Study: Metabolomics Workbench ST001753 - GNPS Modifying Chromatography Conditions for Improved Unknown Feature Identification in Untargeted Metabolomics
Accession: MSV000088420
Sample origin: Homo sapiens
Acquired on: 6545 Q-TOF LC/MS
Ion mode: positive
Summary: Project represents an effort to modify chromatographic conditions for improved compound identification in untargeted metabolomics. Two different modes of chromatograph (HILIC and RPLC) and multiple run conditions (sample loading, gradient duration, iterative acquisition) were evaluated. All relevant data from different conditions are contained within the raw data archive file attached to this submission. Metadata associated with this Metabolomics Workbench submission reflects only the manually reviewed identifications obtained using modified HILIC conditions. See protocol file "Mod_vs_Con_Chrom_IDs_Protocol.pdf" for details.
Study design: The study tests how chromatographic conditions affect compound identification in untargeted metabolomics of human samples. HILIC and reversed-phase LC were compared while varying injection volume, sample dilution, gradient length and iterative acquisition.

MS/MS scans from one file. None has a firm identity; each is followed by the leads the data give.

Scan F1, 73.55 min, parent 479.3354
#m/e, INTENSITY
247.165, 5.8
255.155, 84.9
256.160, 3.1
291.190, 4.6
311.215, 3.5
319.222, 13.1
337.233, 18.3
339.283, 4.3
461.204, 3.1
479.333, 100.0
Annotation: Best ion formula, uncertain: C28H47O6+. This spectrum alone may not be enough to confirm it. Some main peaks are unassigned, so the spectrum may be mixed.

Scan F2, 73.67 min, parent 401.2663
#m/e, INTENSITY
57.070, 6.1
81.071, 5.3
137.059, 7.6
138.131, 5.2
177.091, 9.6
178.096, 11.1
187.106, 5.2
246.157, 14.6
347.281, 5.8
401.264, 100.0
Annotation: Tentative formulas, best first: C23H38NaO4+, score 0.27. Low-mass fragments fit 81.071 C6H9+, 57.070 C4H9+.

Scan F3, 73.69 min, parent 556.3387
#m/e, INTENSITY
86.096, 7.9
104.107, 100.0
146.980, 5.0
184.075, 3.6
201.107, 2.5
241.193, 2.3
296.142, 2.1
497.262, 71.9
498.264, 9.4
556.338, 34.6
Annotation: Ion C27H52NNaO7P+, likely [M+Na]+ of C27H52NO7P; structure open. Class: Glycerophospholipids. Confidence 0.97.
Peak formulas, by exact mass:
86.096: C5H12N+
104.107: C5H14NO+
497.262: C24H43NaO7P+ (loss of C3H9N)
556.338: C27H52NNaO7P+ precursor

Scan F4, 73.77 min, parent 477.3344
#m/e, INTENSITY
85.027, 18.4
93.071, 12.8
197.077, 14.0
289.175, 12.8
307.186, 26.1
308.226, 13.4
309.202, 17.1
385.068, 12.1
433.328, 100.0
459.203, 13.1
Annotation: Low-mass fragments fit 93.071 C7H9+.

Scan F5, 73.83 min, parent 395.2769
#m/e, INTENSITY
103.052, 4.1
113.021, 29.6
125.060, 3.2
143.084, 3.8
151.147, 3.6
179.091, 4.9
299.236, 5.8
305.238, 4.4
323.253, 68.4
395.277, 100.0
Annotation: Not annotated.

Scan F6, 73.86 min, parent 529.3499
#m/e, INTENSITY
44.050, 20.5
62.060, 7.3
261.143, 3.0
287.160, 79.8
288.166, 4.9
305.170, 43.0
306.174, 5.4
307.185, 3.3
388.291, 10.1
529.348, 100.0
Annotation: Tentative formulas, best first: C27H49N2O8+, score 0.27. Low-mass fragments fit 62.060 C2H8NO+, 44.050 C2H6N+.

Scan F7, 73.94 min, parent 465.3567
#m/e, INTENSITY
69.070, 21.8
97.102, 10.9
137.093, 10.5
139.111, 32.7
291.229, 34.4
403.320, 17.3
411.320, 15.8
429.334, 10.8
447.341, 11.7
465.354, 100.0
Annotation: Best ion formula, uncertain: C28H49O5+. Confidence 0.88.
Peak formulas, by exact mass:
69.070: C5H9+
97.102: C7H13+
139.111: C9H15O+
403.320: C26H43O3+ (loss of C2H6O2)
429.334: C28H45O3+ (loss of 2 H2O)
465.354: C28H49O5+ precursor

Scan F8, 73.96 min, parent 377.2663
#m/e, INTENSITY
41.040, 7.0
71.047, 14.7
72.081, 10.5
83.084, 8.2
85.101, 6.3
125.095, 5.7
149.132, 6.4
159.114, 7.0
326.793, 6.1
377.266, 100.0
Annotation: Low-mass fragments fit 149.132 C11H17+, 85.101 C6H13+, 72.081 C4H10N+.

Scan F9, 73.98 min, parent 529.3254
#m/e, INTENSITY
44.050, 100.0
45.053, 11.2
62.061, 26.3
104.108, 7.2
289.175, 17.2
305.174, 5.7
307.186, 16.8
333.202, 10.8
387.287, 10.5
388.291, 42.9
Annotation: Tentative formulas, best first: C30H45N2O6+, score 0.11. Low-mass fragments fit 104.108 C5H14NO+, 62.061 C2H8NO+, 44.050 C2H6N+.

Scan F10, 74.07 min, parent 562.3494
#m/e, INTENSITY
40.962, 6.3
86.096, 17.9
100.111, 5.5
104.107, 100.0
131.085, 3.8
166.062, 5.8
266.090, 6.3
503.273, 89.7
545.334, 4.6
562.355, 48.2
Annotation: Tentatively the lipid LPC 18:0;O (C26H54NO8P, [M+Na]+). Confidence 0.85.
Peak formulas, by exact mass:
86.096: C5H12N+
100.111: C6H14N+
104.107: C5H14NO+
503.273: C23H45NaO8P+ (loss of C3H9N)

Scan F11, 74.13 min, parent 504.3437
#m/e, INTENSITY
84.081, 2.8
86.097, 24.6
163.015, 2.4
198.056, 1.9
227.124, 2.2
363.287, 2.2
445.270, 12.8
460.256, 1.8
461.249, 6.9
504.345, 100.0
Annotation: Tentatively the lipid LPC 18:1 (C26H52NO7P, [M+H-H2O]+). A better scan would help confirm this. Confidence 0.53.
Peak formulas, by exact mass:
84.081: C5H10N+
86.097: C5H12N+
163.015: C5H8O4P+
363.287: C23H39O3+ (loss of C3H12NO3P)
445.270: C23H42O6P+ (loss of C3H9N)
504.345: C26H51NO6P+ precursor

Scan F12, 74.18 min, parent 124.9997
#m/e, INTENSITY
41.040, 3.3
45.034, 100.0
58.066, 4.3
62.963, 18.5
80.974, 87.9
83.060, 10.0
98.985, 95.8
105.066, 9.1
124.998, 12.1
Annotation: Ion C2H6O4P+, likely [M+H]+ of C2H5O4P; structure open. Confidence 0.74.
Possible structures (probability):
O=P1(O)OCCO1 as [M+H]+: 39%
2-Hydroxyethyl phosphate, O=P(O)(O)OCCO as [M+H-H2O]+: 8%
something else: 53%
Peak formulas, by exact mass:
45.034: C2H5O+ (loss of HPO3)
80.974: H2O3P+ (loss of C2H4O)
98.985: H4O4P+ (loss of C2H2)
124.998: C2H6O4P+ precursor

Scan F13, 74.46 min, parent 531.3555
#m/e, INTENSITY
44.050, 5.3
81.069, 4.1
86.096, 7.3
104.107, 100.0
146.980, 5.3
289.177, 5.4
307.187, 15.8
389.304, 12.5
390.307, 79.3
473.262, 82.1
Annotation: Low-mass fragments fit 104.107 C5H14NO+, 86.096 C5H12N+, 44.050 C2H6N+.

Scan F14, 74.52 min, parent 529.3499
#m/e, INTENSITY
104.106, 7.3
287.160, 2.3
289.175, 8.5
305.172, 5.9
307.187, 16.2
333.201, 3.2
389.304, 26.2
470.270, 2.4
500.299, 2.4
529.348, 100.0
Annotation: Tentative formulas, best first: C27H49N2O8+, score 0.11. Low-mass fragments fit 104.106 C5H14NO+.

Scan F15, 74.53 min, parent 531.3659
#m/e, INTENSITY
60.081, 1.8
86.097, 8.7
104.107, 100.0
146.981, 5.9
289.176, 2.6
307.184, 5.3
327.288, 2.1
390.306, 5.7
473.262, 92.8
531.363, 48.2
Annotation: Low-mass fragments fit 104.107 C5H14NO+, 86.097 C5H12N+.
